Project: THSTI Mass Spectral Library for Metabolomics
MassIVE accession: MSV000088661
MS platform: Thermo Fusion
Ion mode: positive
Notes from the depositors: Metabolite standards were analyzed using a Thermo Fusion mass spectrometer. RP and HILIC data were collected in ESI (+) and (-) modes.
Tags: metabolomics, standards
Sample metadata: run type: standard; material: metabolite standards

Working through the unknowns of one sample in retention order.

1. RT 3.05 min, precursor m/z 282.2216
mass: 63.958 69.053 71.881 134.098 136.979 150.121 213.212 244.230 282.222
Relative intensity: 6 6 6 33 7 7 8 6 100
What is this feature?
Likely formula C20H27N ([M+H]+, ion C20H28N+).

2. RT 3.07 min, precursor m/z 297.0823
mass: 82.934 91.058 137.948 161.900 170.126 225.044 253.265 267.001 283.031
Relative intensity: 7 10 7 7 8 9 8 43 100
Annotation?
Reads as iron adduct ion (FeC10H25O4S+). (p = 0.68)

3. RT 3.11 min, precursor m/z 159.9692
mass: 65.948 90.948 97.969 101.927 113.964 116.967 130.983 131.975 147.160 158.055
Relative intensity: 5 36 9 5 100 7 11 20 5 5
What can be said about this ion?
Reads as inorganic or metal-containing ion. (p = 0.80)

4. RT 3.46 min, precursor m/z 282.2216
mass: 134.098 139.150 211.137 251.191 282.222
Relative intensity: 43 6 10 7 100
ann: [C9H12N+] - [C15H17N+•] - [precursor]
Best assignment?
Likely formula C20H27N ([M+H]+, ion C20H28N+). (p = 0.88)

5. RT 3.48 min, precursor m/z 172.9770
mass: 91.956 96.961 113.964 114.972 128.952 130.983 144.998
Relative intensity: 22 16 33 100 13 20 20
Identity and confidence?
Reads as inorganic or metal-containing ion. (p = 0.80)

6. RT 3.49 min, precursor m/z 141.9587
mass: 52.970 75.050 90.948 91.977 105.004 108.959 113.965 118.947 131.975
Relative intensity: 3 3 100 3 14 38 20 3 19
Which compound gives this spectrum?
Reads as inorganic or metal-containing ion. (p = 0.80)

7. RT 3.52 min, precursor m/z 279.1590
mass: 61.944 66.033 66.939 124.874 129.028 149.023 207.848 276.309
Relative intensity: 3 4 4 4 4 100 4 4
ann: - - - - - [C8H5O3+] - -
What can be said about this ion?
Likely formula C16H22O4 ([M+H]+, ion C16H23O4+). A better scan would help confirm this. (p = 0.73).
Ranked candidates for C16H22O4 [M+H]+: Dibutyl phthalate, CCCCOC(=O)c1ccccc1C(=O)OCCCC 27% | Diisobutyl phthalate, CC(C)COC(=O)c1ccccc1C(=O)OCC(C)C 7% | Octyl hydrogen phthalate, CCCCCCCCOC(=O)c1ccccc1C(=O)O 6% | none of these 60%

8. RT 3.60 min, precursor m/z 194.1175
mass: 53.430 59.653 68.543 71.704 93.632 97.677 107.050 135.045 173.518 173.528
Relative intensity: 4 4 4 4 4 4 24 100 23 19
ann: - - - - - - [C7H7O+ (C4H9NO lost)] [C8H7O2+ (C3H9N lost)] - -
What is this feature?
The ion is C11H16NO2+. (p = 0.99)

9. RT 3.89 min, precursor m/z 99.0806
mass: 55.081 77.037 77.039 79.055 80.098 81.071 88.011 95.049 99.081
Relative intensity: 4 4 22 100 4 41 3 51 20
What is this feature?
Likely formula C6H10O ([M+H]+, ion C6H11O+).

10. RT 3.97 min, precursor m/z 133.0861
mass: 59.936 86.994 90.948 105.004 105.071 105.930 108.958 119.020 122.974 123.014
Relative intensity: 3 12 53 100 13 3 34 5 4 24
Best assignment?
Best ion formula, uncertain: C6H13O3+. Some main peaks are unassigned, so the spectrum may be mixed.

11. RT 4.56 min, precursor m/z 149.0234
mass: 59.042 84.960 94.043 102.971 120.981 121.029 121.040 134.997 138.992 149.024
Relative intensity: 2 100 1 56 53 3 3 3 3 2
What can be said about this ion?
The ion is C8H5O3+. May be an in-source fragment. Some main peaks are unassigned, so the spectrum may be mixed.

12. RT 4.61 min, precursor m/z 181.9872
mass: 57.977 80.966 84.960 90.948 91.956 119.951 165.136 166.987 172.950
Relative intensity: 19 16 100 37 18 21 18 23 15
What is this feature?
Reads as inorganic or metal-containing ion. A better scan would help confirm this. (p = 0.78)

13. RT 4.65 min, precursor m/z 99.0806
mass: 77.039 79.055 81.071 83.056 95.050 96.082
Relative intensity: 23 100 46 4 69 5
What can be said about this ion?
Likely formula C6H10O ([M+H]+, ion C6H11O+).

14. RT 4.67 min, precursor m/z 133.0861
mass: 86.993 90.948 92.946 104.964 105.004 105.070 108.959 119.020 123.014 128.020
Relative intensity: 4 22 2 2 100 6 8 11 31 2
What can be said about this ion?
Best ion formula, uncertain: C6H13O3+. Some main peaks are unassigned, so the spectrum may be mixed.

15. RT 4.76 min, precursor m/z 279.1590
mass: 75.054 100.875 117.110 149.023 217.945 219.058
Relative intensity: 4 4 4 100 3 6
ann: - - - [C8H5O3+] - -
Identity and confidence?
Likely formula C16H22O4 ([M+H]+, ion C16H23O4+). Class: Benzene and substituted derivatives. A better scan would help confirm this. (p = 0.78).
Ranked candidates for C16H22O4 [M+H]+: Diisobutyl phthalate, CC(C)COC(=O)c1ccccc1C(=O)OCC(C)C 30% | Dibutyl phthalate, CCCCOC(=O)c1ccccc1C(=O)OCCCC 7% | Octyl hydrogen phthalate, CCCCCCCCOC(=O)c1ccccc1C(=O)O 5% | MEHP, CCCCC(CC)COC(=O)c1ccccc1C(=O)O 4% | none of these 54%

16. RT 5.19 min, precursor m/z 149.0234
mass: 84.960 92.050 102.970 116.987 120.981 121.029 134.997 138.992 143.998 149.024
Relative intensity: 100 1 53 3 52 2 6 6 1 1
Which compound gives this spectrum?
Reads as calcium adduct ion (CaC2H9N2O3+). A better scan would help confirm this. (p = 0.75)

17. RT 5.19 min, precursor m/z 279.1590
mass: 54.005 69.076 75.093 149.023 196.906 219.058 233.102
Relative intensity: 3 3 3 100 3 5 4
ann: - - - [C8H5O3+] - - -
What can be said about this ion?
Likely formula C16H22O4 ([M+H]+, ion C16H23O4+). (p = 0.85).
Ranked candidates for C16H22O4 [M+H]+: Dibutyl phthalate, CCCCOC(=O)c1ccccc1C(=O)OCCCC 21% | Octyl hydrogen phthalate, CCCCCCCCOC(=O)c1ccccc1C(=O)O 5% | Diisobutyl phthalate, CC(C)COC(=O)c1ccccc1C(=O)OCC(C)C 5% | none of these 69%

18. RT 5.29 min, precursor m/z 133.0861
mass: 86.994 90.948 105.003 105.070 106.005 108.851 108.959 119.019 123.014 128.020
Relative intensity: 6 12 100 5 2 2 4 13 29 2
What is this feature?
Best ion formula, uncertain: C6H13O3+. Some main peaks are unassigned, so the spectrum may be mixed.

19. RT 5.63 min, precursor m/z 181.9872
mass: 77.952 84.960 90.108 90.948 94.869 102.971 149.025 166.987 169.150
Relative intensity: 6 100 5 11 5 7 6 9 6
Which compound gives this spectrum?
Reads as inorganic or metal-containing ion. A better scan would help confirm this. (p = 0.78)

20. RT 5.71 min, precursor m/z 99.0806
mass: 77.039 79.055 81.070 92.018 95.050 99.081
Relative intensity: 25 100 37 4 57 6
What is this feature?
Likely formula C6H10O ([M+H]+, ion C6H11O+).

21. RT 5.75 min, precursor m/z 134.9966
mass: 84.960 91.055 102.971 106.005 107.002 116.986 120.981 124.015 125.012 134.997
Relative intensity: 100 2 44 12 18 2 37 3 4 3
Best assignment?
Reads as inorganic or metal-containing ion. (p = 0.80)

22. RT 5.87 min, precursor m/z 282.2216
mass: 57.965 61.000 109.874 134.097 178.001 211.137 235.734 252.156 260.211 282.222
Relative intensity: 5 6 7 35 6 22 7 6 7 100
ann: - - - [C9H12N+] - [C15H17N+•] - - - [precursor]
Annotation?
Likely formula C20H27N ([M+H]+, ion C20H28N+). (p = 0.84)

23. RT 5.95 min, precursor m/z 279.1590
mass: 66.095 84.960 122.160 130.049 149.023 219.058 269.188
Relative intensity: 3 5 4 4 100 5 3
ann: - - - - [C8H5O3+] - -
Identity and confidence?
Likely formula C16H22O4 ([M+H]+, ion C16H23O4+). Class: Benzene and substituted derivatives. A better scan would help confirm this. (p = 0.73).
Ranked candidates for C16H22O4 [M+H]+: Dibutyl phthalate, CCCCOC(=O)c1ccccc1C(=O)OCCCC 27% | Diisobutyl phthalate, CC(C)COC(=O)c1ccccc1C(=O)OCC(C)C 7% | MEHP, CCCCC(CC)COC(=O)c1ccccc1C(=O)O 5% | Octyl hydrogen phthalate, CCCCCCCCOC(=O)c1ccccc1C(=O)O 5% | none of these 56%

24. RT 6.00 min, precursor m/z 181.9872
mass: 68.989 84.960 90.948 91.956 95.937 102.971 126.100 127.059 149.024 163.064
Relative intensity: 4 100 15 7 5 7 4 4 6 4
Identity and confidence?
Reads as inorganic or metal-containing ion. A better scan would help confirm this. (p = 0.78)

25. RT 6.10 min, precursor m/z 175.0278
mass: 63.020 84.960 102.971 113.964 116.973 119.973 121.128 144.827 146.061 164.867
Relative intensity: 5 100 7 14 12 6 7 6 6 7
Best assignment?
Reads as inorganic or metal-containing ion. (p = 0.80)

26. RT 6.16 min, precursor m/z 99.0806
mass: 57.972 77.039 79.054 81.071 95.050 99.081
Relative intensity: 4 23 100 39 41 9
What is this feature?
Likely formula C6H10O ([M+H]+, ion C6H11O+).

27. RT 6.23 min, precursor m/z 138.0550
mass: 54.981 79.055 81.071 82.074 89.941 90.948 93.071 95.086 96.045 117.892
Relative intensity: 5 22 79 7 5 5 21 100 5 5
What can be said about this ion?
The ion is C7H8NO2+. Some main peaks are unassigned, so the spectrum may be mixed.

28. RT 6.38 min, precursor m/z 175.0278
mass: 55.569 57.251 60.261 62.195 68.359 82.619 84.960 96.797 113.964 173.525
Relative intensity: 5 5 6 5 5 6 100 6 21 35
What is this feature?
Reads as inorganic or metal-containing ion. A better scan would help confirm this. (p = 0.78)

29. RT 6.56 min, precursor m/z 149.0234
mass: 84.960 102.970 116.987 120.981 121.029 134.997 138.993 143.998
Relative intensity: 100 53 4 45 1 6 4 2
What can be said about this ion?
The ion is C8H5O3+. May be an in-source fragment. Some main peaks are unassigned, so the spectrum may be mixed.

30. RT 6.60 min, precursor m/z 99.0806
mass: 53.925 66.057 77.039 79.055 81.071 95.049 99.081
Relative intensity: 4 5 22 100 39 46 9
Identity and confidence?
Likely formula C6H10O ([M+H]+, ion C6H11O+).
